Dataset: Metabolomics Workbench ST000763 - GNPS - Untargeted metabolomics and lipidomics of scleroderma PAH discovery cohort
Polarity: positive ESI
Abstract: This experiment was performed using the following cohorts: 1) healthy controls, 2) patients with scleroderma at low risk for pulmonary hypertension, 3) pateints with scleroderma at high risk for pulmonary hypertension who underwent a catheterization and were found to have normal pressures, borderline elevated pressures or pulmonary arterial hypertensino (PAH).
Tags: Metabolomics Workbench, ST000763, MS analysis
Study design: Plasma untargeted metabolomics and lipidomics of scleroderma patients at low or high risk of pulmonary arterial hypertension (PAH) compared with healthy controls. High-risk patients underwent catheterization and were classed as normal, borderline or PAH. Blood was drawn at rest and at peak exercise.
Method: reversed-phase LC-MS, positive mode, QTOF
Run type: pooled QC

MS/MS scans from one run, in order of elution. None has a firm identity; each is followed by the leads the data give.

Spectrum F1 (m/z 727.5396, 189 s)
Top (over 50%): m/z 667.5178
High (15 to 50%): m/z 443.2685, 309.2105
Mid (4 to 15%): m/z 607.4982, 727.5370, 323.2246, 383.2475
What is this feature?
Candidate ion formulas, none certain: C40H76N2O7P+ (score 0.18, explains 100%).

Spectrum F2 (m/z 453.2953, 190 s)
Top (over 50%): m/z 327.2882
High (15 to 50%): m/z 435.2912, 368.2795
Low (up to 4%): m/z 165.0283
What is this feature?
Tentative composition C22H46O7P+. A better scan would help confirm this.

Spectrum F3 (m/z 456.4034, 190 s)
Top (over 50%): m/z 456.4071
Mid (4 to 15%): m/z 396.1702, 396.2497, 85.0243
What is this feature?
Tentative composition C27H54NO4+.

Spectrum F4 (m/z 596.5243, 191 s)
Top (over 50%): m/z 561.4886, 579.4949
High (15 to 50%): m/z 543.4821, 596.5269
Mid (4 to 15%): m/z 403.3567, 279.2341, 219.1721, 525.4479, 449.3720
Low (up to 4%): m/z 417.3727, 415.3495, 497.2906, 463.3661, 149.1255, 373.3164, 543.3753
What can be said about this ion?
Losses from the precursor: H2O + NH3 to 561.4886. Tentative composition C36H70NO5+. Another ion of the same compound would help confirm this.

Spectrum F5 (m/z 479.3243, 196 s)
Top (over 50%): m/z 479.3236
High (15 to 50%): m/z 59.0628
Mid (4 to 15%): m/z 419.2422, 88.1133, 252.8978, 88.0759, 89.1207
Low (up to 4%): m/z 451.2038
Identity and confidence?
Low-mass fragments fit 88.1133 C5H14N+, 88.0759 C4H10NO+.

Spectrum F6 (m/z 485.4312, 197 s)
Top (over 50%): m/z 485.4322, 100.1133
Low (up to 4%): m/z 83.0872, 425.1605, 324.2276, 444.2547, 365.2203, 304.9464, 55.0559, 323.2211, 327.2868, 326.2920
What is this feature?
Tentative composition C28H57N2O4+. A better scan would help confirm this.

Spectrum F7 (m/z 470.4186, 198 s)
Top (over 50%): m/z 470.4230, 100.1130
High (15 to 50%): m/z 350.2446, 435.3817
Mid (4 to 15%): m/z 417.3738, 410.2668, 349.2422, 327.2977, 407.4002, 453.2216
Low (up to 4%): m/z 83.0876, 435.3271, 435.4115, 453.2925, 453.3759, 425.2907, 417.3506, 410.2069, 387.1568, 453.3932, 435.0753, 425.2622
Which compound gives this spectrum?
Losses from the precursor: H2O + NH3 to 435.3817. Ion formula C28H56NO4+; adduct and structure open. A better scan would help confirm this.

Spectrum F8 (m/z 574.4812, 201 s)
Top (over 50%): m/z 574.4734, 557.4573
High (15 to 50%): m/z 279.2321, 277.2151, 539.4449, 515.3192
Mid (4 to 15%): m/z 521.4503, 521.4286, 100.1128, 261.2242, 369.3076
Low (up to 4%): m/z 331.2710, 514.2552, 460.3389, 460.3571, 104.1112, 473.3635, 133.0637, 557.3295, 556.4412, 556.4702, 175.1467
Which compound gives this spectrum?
Losses from the precursor: NH3 to 557.4573, H2O + NH3 to 539.4449. Low-mass fragments fit 100.1128 C6H14N+. Candidate ion formulas, none certain: C31H64N3O6+ (score 0.12, explains 59%).

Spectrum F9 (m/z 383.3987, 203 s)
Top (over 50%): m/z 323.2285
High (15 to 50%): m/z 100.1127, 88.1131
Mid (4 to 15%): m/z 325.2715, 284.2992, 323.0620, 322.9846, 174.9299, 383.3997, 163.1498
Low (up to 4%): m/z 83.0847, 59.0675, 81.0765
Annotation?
Fragments: 163.1498 C12H19+, 100.1127 C6H14N+, 88.1131 C5H14N+. Tentative composition C24H51N2O+.

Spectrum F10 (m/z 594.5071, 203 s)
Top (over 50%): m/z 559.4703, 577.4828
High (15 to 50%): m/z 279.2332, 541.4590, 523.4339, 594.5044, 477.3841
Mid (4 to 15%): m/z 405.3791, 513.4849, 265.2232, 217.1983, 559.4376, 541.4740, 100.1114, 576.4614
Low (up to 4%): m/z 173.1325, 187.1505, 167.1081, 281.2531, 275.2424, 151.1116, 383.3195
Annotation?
Losses from the precursor: NH3 to 577.4828, H2O + NH3 to 559.4703.

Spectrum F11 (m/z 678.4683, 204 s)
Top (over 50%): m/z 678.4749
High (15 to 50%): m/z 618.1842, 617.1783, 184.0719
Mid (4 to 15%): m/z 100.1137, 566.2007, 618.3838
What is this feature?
Tentative composition C35H69NO9P+. A better scan would help confirm this.

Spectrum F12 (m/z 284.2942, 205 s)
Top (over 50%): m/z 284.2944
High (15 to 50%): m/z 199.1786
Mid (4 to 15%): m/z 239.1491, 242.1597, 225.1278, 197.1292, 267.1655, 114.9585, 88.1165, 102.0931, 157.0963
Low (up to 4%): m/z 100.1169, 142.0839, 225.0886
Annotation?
Tentative composition C18H38NO+.

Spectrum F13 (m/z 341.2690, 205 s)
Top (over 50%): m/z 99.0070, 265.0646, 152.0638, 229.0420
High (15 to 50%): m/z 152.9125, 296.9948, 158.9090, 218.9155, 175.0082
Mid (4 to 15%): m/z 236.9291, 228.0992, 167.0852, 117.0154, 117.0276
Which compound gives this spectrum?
Ion formula C20H37O4+; adduct and structure open. A better scan would help confirm this.

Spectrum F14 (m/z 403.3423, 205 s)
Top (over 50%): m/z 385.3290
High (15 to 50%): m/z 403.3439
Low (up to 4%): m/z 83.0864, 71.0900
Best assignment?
Ion formula C23H47O5+; adduct and structure open. A better scan would help confirm this.

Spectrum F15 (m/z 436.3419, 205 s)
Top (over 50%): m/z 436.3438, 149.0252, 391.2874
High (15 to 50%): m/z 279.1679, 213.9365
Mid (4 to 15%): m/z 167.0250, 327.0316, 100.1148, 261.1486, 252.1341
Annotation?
Losses from the precursor: C2H7N to 391.2874. Tentative composition C26H46NO4+. A better scan would help confirm this.

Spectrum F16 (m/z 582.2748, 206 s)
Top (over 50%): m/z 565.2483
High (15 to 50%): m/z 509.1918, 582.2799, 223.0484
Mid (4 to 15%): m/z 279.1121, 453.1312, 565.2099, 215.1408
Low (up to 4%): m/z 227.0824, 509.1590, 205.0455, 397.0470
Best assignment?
Losses from the precursor: NH3 to 565.2483. Fragment formulas: 565.2483 C29H43O7P2+, 279.1121 C8H25O6P2+. Tentative composition C29H46NO7P2+.

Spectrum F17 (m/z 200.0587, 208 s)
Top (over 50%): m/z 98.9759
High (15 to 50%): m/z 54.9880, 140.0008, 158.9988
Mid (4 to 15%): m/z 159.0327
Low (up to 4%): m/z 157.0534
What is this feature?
Probably not a sample metabolite as such: calcium adduct ion, CaC7H14NO3+.

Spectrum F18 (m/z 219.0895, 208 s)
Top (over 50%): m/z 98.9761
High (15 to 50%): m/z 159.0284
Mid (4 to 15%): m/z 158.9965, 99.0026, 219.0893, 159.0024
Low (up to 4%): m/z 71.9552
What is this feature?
Likely metal adduct ion.

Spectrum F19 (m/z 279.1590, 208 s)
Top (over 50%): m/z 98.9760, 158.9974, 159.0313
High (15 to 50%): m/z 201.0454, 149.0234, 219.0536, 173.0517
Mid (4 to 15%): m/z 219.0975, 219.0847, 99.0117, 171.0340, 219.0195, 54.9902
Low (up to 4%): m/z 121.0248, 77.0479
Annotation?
Probably not a sample metabolite as such: calcium adduct ion, CaC10H27N2O4+.

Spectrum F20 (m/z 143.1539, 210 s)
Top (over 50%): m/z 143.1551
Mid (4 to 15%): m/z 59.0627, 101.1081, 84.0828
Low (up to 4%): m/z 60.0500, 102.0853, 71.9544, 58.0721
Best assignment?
Losses from the precursor: C3H6 to 101.1081. C8H19N2+; most likely C8H18N2 as [M+H]+. No structure assigned.

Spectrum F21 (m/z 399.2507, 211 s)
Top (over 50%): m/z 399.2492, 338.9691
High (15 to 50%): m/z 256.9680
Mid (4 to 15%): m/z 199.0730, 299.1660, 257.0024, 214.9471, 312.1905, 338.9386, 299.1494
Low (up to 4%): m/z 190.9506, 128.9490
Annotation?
Tentative composition C18H40O7P+.

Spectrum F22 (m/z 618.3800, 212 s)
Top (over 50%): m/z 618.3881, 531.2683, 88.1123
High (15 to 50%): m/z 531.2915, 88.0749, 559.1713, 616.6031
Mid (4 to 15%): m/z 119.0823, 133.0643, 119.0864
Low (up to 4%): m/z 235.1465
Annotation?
Low-mass fragments fit 119.0864 C9H11+, 88.1123 C5H14N+.
